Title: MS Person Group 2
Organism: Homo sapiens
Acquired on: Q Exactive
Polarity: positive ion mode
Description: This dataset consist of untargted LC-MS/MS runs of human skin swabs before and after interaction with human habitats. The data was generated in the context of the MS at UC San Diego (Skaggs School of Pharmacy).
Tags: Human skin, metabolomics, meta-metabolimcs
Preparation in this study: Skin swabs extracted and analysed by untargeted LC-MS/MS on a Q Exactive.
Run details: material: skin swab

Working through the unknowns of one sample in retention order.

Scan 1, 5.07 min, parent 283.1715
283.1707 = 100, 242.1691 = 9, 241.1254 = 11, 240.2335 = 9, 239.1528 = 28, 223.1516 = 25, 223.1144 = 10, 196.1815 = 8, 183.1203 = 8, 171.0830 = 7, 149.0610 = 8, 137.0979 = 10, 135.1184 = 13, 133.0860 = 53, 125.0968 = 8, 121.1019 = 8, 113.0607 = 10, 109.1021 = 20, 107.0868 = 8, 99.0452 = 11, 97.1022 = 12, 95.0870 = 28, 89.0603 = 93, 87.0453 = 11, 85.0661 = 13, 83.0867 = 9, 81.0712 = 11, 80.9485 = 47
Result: Mass differences fit C3H6 to 241.1254, C2H4O2 to 223.1516. Small ions: 121.1019 C9H13+, 113.0607 C6H9O2+, 109.1021 C8H13+, 107.0868 C8H11+, 99.0452 C5H7O2+, 97.1022 C7H13+, 89.0603 C4H9O2+, 83.0867 C6H11+. Formula: undetermined. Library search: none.

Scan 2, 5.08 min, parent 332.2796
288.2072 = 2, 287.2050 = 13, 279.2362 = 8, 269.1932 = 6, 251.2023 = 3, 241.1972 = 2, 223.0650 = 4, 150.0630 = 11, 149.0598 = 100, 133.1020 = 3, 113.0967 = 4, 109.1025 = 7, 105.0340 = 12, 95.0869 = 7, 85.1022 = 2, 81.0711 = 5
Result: Best ion formula, uncertain: C18H38NO4+. The call may need more than this one scan.

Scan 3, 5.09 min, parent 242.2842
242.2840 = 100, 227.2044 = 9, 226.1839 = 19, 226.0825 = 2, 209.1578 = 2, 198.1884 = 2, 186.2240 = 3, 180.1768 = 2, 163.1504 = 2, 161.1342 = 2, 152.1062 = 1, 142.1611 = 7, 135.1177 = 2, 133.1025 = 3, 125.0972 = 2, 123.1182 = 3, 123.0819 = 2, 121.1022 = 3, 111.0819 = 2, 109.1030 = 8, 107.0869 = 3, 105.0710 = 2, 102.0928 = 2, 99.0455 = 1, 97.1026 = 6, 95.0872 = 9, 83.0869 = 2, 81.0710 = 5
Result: Best ion formula, uncertain: C16H36N+.

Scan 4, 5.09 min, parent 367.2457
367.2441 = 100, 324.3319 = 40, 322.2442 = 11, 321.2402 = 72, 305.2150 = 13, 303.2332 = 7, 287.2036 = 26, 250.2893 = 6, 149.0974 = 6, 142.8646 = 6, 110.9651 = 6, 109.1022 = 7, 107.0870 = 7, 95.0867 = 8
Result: Mass differences fit CH2O2 to 321.2402. Small ions: 149.0974 C10H13O+, 109.1022 C8H13+, 95.0867 C7H11+. Formula: undetermined. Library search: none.

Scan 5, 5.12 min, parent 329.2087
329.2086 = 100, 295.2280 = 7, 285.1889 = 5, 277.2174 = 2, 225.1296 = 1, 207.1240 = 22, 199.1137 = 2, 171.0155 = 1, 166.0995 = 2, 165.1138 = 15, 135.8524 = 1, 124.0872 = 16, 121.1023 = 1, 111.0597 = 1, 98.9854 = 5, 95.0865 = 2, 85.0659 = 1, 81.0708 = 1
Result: Best ion formula, uncertain: C19H30NaO3+. Another ion of the same compound would help confirm this.

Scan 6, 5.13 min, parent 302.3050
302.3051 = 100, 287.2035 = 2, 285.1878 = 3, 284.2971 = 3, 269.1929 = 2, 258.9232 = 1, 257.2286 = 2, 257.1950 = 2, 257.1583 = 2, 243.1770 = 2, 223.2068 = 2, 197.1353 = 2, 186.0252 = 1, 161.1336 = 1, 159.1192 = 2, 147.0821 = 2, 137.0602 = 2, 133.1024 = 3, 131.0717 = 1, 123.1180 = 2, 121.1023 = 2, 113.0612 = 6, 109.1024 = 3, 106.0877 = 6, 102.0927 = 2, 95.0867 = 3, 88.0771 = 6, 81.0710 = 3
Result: Composition C18H40NO2+; not identified further. A better scan would help confirm this.

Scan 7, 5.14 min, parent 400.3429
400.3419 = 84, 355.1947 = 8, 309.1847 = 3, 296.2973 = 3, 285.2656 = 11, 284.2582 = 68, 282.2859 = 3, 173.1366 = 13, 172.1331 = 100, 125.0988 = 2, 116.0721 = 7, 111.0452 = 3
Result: Formula candidates: C23H46NO4+, score 0.86. Top candidate: [M+H]+ of C23H45NO4. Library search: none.

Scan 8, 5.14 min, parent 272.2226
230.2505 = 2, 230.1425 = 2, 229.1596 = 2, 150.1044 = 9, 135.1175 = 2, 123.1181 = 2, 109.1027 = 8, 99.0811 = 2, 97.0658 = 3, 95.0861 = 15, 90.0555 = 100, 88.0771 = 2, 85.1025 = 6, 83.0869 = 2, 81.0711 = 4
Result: [M+H]+ of C15H29NO3; probably 2-(dodecanoylamino)propanoic acid, CCCCCCCCCCCC(=O)NC(C)C(=O)O or a near isomer. Class: Carboxylic acids and derivatives. Estimated probability 0.81.
Candidates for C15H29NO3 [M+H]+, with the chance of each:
0.40 2-(dodecanoylamino)propanoic acid, CCCCCCCCCCCC(=O)NC(C)C(=O)O
0.17 N-Dodecanoyl-N-methylglycine, CCCCCCCCCCCC(=O)N(C)CC(=O)O
0.43 other

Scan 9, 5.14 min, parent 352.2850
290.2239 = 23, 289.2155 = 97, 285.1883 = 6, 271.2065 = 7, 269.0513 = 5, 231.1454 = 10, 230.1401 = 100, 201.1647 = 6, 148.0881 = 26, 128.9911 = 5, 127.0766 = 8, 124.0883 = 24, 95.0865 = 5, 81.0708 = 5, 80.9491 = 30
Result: Small ions: 127.0766 C7H11O2+, 95.0865 C7H11+. Formula: undetermined. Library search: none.

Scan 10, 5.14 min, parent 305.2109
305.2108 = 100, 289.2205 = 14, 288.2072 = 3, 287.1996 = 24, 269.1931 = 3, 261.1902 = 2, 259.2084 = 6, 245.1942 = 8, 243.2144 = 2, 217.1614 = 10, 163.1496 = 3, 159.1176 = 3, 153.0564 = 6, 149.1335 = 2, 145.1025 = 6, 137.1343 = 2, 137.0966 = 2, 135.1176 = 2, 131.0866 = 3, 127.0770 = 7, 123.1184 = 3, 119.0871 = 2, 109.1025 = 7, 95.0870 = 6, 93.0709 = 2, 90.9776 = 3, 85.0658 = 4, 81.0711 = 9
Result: Composition C19H29O3+; not identified further.

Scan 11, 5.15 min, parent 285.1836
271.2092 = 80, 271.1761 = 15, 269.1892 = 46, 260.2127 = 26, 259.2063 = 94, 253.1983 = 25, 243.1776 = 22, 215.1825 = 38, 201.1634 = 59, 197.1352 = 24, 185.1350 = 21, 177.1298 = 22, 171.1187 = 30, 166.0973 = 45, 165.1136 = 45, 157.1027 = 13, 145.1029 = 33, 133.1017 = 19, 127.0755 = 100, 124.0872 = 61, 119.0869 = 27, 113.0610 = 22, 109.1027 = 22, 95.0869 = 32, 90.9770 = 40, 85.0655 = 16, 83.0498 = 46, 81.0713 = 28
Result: Best ion formula, uncertain: C19H25O2+. May be an in-source fragment.

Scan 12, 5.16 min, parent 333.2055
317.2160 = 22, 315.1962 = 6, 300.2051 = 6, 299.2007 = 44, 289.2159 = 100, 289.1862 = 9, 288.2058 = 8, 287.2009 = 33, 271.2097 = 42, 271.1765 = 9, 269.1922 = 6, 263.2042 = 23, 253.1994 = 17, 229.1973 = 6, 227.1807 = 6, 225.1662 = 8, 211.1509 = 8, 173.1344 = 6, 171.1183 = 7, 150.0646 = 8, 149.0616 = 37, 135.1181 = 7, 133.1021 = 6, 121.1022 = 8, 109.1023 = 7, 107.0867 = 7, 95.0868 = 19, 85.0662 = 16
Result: Mass differences fit CO2 to 289.2159, CH2O2 to 287.2009. Main product ions: 289.2159 C19H29O2+, 287.2009 C19H27O2+, 121.1022 C9H13+, 107.0867 C8H11+. Likely formula C20H28O4 ([M+H]+, ion C20H29O4+).

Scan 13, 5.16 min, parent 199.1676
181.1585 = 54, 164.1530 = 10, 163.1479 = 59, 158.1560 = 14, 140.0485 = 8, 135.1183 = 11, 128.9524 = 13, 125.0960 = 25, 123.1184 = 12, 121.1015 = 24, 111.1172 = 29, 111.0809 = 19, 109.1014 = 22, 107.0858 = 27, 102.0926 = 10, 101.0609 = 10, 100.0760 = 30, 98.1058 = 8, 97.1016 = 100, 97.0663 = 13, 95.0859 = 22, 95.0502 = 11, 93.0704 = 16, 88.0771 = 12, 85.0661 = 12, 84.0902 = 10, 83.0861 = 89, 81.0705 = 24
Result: Mass differences fit H2O to 181.1585, 2 H2O to 163.1479. Likely formula C12H22O2 ([M+H]+, ion C12H23O2+). Estimated probability 0.81.

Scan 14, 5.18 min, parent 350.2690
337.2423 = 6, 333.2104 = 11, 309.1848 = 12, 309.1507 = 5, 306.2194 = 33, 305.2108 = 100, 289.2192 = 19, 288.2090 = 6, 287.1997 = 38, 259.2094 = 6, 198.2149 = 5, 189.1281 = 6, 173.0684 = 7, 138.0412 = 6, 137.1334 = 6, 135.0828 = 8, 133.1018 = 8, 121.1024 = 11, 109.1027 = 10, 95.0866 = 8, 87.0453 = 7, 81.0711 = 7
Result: Mass differences fit C2H7N to 305.2108. Fragment formulas: 305.2108 C19H29O3+, 133.1018 C10H13+, 121.1024 C9H13+, 95.0866 C7H11+, 87.0453 C4H7O2+, 81.0711 C6H9+. Best ion formula, uncertain: C21H36NO3+. Estimated probability 0.59.
Candidates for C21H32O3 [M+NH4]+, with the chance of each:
0.09 oxymetholone, CC12CC(=CO)C(=O)CC1CCC1C2CCC2(C)C1CCC2(C)O
0.04 Alfaxalone, CC(=O)C1CCC2C3CCC4CC(O)CCC4(C)C3C(=O)CC12C
0.87 other

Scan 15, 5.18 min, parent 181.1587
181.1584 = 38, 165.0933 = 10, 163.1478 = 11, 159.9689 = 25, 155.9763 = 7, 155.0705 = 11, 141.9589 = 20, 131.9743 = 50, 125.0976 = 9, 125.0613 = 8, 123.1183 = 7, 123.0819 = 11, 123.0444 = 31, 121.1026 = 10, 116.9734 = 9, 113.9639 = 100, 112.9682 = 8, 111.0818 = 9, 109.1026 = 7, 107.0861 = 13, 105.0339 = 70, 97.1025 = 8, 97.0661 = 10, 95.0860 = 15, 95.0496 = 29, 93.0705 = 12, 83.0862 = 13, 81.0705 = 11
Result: Mass differences fit H2O to 163.1478. Main product ions: 95.0860 C7H11+, 95.0496 C6H7O+. Composition C12H21O+; not identified further. Much of the strong signal is not assigned to this ion.

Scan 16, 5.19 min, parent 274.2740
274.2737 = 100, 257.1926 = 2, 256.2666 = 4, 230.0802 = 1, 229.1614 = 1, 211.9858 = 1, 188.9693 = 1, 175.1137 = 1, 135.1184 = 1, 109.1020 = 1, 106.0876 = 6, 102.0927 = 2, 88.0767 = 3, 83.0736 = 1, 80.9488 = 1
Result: [M+H]+ of C16H35NO2; probably Lauryldiethanolamine, CCCCCCCCCCCCN(CCO)CCO or a near isomer.

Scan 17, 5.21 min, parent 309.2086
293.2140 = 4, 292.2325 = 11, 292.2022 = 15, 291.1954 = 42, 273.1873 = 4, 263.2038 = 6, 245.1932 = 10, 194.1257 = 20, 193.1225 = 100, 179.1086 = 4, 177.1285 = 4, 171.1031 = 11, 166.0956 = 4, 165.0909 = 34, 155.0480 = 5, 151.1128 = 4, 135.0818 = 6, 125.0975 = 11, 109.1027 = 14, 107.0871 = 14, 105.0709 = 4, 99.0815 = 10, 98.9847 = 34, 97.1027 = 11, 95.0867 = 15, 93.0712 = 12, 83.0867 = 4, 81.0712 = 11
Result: Mass differences fit CH2O2 + H2O to 245.1932. Small ions: 171.1031 C9H15O3+, 135.0818 C9H11O+, 99.0815 C6H11O+, 95.0867 C7H11+. Formula: undetermined. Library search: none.

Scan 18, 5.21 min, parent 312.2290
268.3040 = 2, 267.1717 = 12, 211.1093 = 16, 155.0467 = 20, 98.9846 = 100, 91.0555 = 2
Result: Mass differences fit C2H7N to 267.1717. Assigned ions: 267.1717 C12H28O4P+, 211.1093 C8H20O4P+, 155.0467 C4H12O4P+, 98.9846 H4O4P+. Likely formula C14H31O4P ([M+NH4]+, ion C14H35NO4P+). Class: Organic phosphoric acids and derivatives. Estimated probability 0.72.
Candidates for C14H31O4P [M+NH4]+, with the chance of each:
0.11 dibutyl hexyl phosphate, CCCCCCOP(=O)(OCCCC)OCCCC
0.04 butyl ethyl octyl phosphate, CCCCCCCCOP(=O)(OCC)OCCCC
0.85 other

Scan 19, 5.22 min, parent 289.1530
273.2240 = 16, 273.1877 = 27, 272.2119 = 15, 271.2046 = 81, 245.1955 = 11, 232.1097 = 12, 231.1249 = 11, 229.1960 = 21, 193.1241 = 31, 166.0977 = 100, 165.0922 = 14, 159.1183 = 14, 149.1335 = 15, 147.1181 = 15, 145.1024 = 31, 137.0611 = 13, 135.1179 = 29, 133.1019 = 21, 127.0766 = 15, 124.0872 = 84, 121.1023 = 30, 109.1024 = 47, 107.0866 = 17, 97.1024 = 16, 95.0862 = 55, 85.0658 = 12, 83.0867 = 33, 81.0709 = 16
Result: Best ion formula, uncertain: C12H27NaO4P+. The call may need more than this one scan. Estimated probability 0.54.
Candidates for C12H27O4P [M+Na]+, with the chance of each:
0.35 Tributyl phosphate, CCCCOP(=O)(OCCCC)OCCCC
0.65 other
